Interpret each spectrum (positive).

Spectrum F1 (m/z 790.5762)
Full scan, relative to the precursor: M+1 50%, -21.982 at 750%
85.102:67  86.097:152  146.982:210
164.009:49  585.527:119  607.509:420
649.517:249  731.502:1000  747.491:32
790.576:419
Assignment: Tentative composition C44H82NNaO7P+. RT = 585 s Energy setting: 25.

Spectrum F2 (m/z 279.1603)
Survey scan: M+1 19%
81.071:40  95.086:38  149.024:1000(C8H5O3+)
Assignment: Likely formula C16H22O4 ([M+H]+, ion C16H23O4+). Likely class: Benzene and substituted derivatives. (p = 0.98). RT = 585 s Energy setting: 25.
Candidates for C16H22O4 [M+H]+, with the chance of each: 0.30 Dibutyl phthalate, CCCCOC(=O)c1ccccc1C(=O)OCCCC | 0.07 Diisobutyl phthalate, CC(C)COC(=O)c1ccccc1C(=O)OCC(C)C | 0.05 MEHP, CCCCC(CC)COC(=O)c1ccccc1C(=O)O | 0.58 not listed

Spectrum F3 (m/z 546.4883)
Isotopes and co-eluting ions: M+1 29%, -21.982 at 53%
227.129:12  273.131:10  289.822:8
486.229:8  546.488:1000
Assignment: The ion is C33H65NNaO3+. This ion alone may not settle the call. RT = 584 s Energy setting: 25.

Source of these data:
Organism or sample type: Mus musculus
Mass spectrometer: Thermo Q Exactive Plus Orbitrap
Study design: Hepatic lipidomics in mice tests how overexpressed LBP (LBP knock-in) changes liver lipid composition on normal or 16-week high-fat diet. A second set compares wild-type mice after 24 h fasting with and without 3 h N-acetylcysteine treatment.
Method: positive mode, reversed phase C18
Genotype: wild type
Treatment: high-fat diet
Time: 16 weeks
Material: liver
Title: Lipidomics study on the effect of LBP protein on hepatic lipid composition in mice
